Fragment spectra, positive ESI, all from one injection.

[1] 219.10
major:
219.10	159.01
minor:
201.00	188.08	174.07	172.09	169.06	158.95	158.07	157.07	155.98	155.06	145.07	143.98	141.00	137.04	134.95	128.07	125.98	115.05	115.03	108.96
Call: C11H16NaO3+; most likely C11H16O3 as [M+Na]+. No structure assigned. tR 2.4 min.

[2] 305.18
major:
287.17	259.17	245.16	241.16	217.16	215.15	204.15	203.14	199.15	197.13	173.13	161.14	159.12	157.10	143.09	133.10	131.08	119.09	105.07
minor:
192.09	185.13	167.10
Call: Tentative composition C18H25O4+. (p = 0.58). tR 3.1 min.

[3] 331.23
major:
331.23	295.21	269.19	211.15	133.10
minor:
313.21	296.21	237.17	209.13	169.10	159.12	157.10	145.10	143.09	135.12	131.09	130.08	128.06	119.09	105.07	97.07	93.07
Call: Tentative composition C21H31O3+. A better scan would help confirm this. (p = 0.82). tR 3.2 min.

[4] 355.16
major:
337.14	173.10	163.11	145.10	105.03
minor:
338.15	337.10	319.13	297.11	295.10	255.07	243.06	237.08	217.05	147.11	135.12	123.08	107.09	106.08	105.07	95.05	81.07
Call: Tentative composition C21H23O5+. A better scan would help confirm this. (p = 0.62). tR 3.2 min.

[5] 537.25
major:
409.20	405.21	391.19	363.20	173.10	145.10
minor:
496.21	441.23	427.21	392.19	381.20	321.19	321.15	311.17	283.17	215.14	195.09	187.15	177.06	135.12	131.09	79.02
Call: Tentative composition C32H33N4O4+. A better scan would help confirm this. (p = 0.61). tR 3.5 min.

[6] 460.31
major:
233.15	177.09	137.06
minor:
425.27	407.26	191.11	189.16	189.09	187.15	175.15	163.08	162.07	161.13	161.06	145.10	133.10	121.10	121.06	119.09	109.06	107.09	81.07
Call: Tentative composition C27H42NO5+. (p = 0.59). tR 3.7 min.

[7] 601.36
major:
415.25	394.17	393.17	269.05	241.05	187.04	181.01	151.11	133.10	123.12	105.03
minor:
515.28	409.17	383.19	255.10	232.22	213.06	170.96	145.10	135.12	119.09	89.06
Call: Tentative composition C27H49N6O9+. The call may need more than this one scan. (p = 0.60). tR 4.2 min.

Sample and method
Mass spectrometer: Maxis II HD Bruker q-TOF
Study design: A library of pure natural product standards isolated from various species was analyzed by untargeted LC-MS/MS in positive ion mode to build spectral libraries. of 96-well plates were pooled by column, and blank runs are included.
Sample: run type: standard
Study: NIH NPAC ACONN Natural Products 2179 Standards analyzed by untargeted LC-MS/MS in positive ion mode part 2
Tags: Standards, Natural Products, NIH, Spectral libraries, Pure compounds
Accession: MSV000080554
